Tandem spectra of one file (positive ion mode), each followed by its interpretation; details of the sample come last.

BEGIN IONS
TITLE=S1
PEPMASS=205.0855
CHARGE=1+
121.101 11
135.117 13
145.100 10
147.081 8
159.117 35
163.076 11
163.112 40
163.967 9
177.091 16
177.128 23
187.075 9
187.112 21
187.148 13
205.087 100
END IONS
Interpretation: Tentative composition C12H13O3+. This scan alone may not settle the call. RT 1317 s.

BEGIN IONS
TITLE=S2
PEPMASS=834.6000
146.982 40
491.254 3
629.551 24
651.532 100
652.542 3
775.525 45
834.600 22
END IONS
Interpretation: Tentative composition C46H86NNaO8P+. Confidence 0.59. RT 1301 s.
Annotated peaks: m/z 146.982 C2H5NaO4P+; m/z 629.551 C41H73O4+; m/z 775.525 C43H77NaO8P+ (loss of C3H9N); m/z 834.600 C46H86NNaO8P+ precursor

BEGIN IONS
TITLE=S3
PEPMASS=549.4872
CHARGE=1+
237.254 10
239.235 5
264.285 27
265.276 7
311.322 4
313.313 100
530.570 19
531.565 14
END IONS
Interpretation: Composition C35H65O4+; not identified further. This scan alone may not settle the call. RT 1352 s.

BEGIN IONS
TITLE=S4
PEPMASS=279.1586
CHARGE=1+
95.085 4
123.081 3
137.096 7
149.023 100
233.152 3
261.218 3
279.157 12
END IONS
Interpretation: [M+H]+ of C16H22O4; a weak lead is Dibutyl phthalate, CCCCOC(=O)c1ccccc1C(=O)OCCCC or something close to it. Class: Benzene and substituted derivatives. Confidence 0.51. RT 1293 s.
Structure candidates for C16H22O4 [M+H]+, most likely first: Dibutyl phthalate, CCCCOC(=O)c1ccccc1C(=O)OCCCC: 0.51; Diisobutyl phthalate, CC(C)COC(=O)c1ccccc1C(=O)OCC(C)C: 0.07; MEHP, CCCCC(CC)COC(=O)c1ccccc1C(=O)O: 0.05; something else: 0.37
Annotated peaks: m/z 95.085 C7H11+ (loss of C9H12O4); m/z 137.096 C9H13O+ (loss of C7H10O3); m/z 149.023 C8H5O3+ (loss of C8H18O); m/z 279.157 C16H23O4+ precursor

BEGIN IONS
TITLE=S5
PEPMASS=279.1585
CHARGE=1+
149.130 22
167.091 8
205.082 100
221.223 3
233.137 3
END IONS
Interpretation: Composition C16H23O4+; not identified further. This scan alone may not settle the call. Some main peaks are unassigned, so the spectrum may be mixed. RT 1338 s.

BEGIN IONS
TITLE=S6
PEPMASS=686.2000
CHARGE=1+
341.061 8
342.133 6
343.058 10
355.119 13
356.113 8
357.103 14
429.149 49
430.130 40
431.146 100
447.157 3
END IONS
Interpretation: Likely siloxane background ion. This scan alone may not settle the call. Confidence 0.93. RT 1313 s.

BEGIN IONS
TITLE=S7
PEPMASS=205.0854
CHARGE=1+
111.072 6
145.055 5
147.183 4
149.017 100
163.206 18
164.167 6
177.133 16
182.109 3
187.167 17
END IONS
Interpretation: Tentative composition C12H13O3+. This scan alone may not settle the call. Some main peaks are unassigned, so the spectrum may be mixed. RT 1303 s.

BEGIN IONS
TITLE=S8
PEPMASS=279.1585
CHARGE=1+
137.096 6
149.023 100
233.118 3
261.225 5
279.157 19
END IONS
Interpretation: [M+H]+ of C16H22O4; a weak lead is Dibutyl phthalate, CCCCOC(=O)c1ccccc1C(=O)OCCCC or something close to it. Confidence 0.51. RT 1304 s.
Structure candidates for C16H22O4 [M+H]+, most likely first: Dibutyl phthalate, CCCCOC(=O)c1ccccc1C(=O)OCCCC: 0.51; Diisobutyl phthalate, CC(C)COC(=O)c1ccccc1C(=O)OCC(C)C: 0.07; MEHP, CCCCC(CC)COC(=O)c1ccccc1C(=O)O: 0.05; something else: 0.37
Annotated peaks: m/z 137.096 C9H13O+ (loss of C7H10O3); m/z 149.023 C8H5O3+ (loss of C8H18O); m/z 279.157 C16H23O4+ precursor

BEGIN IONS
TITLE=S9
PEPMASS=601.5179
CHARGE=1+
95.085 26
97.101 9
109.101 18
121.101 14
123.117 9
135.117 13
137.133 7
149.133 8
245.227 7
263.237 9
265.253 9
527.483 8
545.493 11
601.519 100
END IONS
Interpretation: Tentative composition C39H69O4+. Confidence 0.85. RT 1359 s.
Annotated peaks: m/z 95.085 C7H11+; m/z 97.101 C7H13+; m/z 109.101 C8H13+; m/z 121.101 C9H13+; m/z 123.117 C9H15+; m/z 135.117 C10H15+; m/z 137.133 C10H17+; m/z 149.133 C11H17+; m/z 245.227 C18H29+; m/z 263.237 C18H31O+; m/z 265.253 C18H33O+; m/z 527.483 C36H63O2+ (loss of C3H6O2); m/z 545.493 C36H65O3+ (loss of C3H4O); m/z 601.519 C39H69O4+ precursor

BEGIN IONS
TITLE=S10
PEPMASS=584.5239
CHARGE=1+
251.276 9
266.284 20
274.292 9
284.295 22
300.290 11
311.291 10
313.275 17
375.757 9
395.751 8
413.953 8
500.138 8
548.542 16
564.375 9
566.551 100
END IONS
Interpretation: Composition C35H70NO5+; not identified further. RT 1348 s.

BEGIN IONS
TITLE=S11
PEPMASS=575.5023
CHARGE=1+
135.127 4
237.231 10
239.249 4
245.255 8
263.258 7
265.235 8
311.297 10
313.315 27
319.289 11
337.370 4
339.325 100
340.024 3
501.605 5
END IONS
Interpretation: Tentative composition C37H67O4+. Confidence 0.66. RT 1358 s.
Annotated peaks: m/z 339.325 C22H43O2+

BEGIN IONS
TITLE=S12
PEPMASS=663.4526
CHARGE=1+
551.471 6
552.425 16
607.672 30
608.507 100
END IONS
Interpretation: Composition C42H64O4P+; not identified further. This scan alone may not settle the call. Some main peaks are unassigned, so the spectrum may be mixed. RT 1288 s.

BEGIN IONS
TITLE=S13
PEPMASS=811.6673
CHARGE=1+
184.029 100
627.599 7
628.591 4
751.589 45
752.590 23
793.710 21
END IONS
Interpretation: A weak lead: SM 42:3;O2, C47H91N2O6P, [M+H]+. This scan alone may not settle the call. Confidence 0.67. RT 1352 s.
Annotated peaks: m/z 184.029 C8H9O3P+•; m/z 751.589 C44H82NO6P+•

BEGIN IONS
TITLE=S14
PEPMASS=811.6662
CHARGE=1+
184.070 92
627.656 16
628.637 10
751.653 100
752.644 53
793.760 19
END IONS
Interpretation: Tentative composition C47H92N2O6P+. RT 1342 s.

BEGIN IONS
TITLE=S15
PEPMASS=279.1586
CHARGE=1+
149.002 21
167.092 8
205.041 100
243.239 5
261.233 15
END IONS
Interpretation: Composition C16H23O4+; not identified further. This scan alone may not settle the call. Some main peaks are unassigned, so the spectrum may be mixed. RT 1325 s.

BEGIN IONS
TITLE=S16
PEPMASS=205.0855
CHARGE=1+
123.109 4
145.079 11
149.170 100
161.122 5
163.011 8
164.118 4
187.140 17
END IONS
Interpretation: Tentative composition C12H13O3+. This scan alone may not settle the call. Some main peaks are unassigned, so the spectrum may be mixed. RT 1317 s.

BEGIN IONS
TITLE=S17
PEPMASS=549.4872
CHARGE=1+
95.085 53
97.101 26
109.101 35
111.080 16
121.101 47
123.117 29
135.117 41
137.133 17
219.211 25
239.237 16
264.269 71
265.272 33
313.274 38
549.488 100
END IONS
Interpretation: Composition C35H65O4+; not identified further. Class: Glycerolipids. Confidence 0.99. RT 1352 s.
Annotated peaks: m/z 95.085 C7H11+; m/z 97.101 C7H13+; m/z 109.101 C8H13+; m/z 111.080 C7H11O+; m/z 121.101 C9H13+; m/z 123.117 C9H15+; m/z 135.117 C10H15+; m/z 137.133 C10H17+; m/z 219.211 C16H27+; m/z 239.237 C16H31O+; m/z 313.274 C19H37O3+; m/z 549.488 C35H65O4+ precursor

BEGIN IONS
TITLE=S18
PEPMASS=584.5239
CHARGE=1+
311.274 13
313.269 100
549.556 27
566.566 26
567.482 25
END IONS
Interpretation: Tentative composition C35H70NO5+. Some main peaks are unassigned, so the spectrum may be mixed. RT 1348 s.

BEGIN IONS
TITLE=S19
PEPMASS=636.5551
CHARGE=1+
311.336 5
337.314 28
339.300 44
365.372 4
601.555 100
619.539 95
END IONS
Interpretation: Likely inorganic or metal-containing ion. This scan alone may not settle the call. Confidence 0.78. RT 1361 s.

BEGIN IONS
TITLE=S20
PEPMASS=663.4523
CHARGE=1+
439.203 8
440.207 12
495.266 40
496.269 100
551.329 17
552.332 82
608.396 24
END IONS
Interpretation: [M+H]+ of C42H63O4P, probably Tris(2,4-di-tert-butylphenyl)phosphate, CC(C)(C)c1ccc(OP(=O)(Oc2ccc(C(C)(C)C)cc2C(C)(C)C)Oc2ccc(C(C)(C)C)cc2C(C)(C)C)c(C(C)(C)C)c1. RT 1303 s.

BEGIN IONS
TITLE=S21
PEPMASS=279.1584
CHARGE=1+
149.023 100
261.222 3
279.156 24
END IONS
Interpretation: [M+H]+ of C16H22O4; a weak lead is Dibutyl phthalate, CCCCOC(=O)c1ccccc1C(=O)OCCCC or something close to it. Confidence 0.51. RT 1314 s.
Structure candidates for C16H22O4 [M+H]+, most likely first: Dibutyl phthalate, CCCCOC(=O)c1ccccc1C(=O)OCCCC: 0.51; Diisobutyl phthalate, CC(C)COC(=O)c1ccccc1C(=O)OCC(C)C: 0.07; MEHP, CCCCC(CC)COC(=O)c1ccccc1C(=O)O: 0.05; something else: 0.37
Annotated peaks: m/z 149.023 C8H5O3+ (loss of C8H18O); m/z 279.156 C16H23O4+ precursor

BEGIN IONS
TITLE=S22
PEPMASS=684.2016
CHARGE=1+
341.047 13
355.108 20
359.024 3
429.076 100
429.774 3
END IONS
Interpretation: Likely siloxane background ion. This scan alone may not settle the call. Confidence 0.93. RT 1313 s.

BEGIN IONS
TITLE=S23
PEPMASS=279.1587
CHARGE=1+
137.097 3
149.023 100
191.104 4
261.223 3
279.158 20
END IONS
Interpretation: [M+H]+ of C16H22O4; a weak lead is Dibutyl phthalate, CCCCOC(=O)c1ccccc1C(=O)OCCCC or something close to it. Class: Benzene and substituted derivatives. Confidence 0.51. RT 1346 s.
Structure candidates for C16H22O4 [M+H]+, most likely first: Dibutyl phthalate, CCCCOC(=O)c1ccccc1C(=O)OCCCC: 0.51; Diisobutyl phthalate, CC(C)COC(=O)c1ccccc1C(=O)OCC(C)C: 0.07; MEHP, CCCCC(CC)COC(=O)c1ccccc1C(=O)O: 0.05; something else: 0.37
Annotated peaks: m/z 149.023 C8H5O3+ (loss of C8H18O); m/z 279.158 C16H23O4+ precursor

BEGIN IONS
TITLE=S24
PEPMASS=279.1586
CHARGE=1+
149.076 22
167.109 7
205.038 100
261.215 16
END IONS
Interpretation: Composition C16H23O4+; not identified further. This scan alone may not settle the call. Some main peaks are unassigned, so the spectrum may be mixed. RT 1293 s.

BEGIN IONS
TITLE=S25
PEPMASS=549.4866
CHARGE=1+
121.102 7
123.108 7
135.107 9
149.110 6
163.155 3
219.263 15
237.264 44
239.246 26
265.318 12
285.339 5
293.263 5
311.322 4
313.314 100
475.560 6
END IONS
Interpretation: Composition C35H65O4+; not identified further. This scan alone may not settle the call. Some main peaks are unassigned, so the spectrum may be mixed. RT 1343 s.

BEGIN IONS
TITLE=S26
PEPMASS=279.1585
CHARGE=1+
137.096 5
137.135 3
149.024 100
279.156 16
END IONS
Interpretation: C16H23O4+; most likely C16H22O4 as [M+H]+. No structure assigned. Confidence 0.77. RT 1338 s.
Structure candidates for C16H22O4 [M+H]+, most likely first: Dibutyl phthalate, CCCCOC(=O)c1ccccc1C(=O)OCCCC: 0.27; Octyl hydrogen phthalate, CCCCCCCCOC(=O)c1ccccc1C(=O)O: 0.05; Diisobutyl phthalate, CC(C)COC(=O)c1ccccc1C(=O)OCC(C)C: 0.04; something else: 0.64
Annotated peaks: m/z 137.096 C9H13O+ (loss of C7H10O3); m/z 149.024 C8H5O3+ (loss of C8H18O); m/z 279.156 C16H23O4+ precursor

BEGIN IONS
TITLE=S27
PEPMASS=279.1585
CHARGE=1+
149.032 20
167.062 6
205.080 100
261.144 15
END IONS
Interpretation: Tentative composition C16H23O4+. Some main peaks are unassigned, so the spectrum may be mixed. RT 1305 s.

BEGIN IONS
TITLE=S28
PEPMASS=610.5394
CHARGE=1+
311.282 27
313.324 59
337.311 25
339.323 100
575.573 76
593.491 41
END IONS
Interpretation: Composition C37H72NO5+; not identified further. This scan alone may not settle the call. Some main peaks are unassigned, so the spectrum may be mixed. RT 1358 s.

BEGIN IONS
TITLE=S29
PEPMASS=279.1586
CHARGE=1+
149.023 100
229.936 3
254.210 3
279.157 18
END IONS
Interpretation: C16H23O4+; most likely C16H22O4 as [M+H]+. No structure assigned. Confidence 0.88. RT 1324 s.
Structure candidates for C16H22O4 [M+H]+, most likely first: Dibutyl phthalate, CCCCOC(=O)c1ccccc1C(=O)OCCCC: 0.29; Diisobutyl phthalate, CC(C)COC(=O)c1ccccc1C(=O)OCC(C)C: 0.08; Octyl hydrogen phthalate, CCCCCCCCOC(=O)c1ccccc1C(=O)O: 0.07; MEHP, CCCCC(CC)COC(=O)c1ccccc1C(=O)O: 0.06; something else: 0.50
Annotated peaks: m/z 149.023 C8H5O3+ (loss of C8H18O); m/z 279.157 C16H23O4+ precursor

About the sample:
Organism or sample type: Homo sapiens
Mass spectrometer: LTQ Orbitrap Velos
Material: hepatocarcinoma cell line cells
Extract: chloroform/methanol lipid phase (MPLEx)
Treatment: Ebola virus infection
Method: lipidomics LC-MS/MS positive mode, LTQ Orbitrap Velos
Time: 0 h
Project: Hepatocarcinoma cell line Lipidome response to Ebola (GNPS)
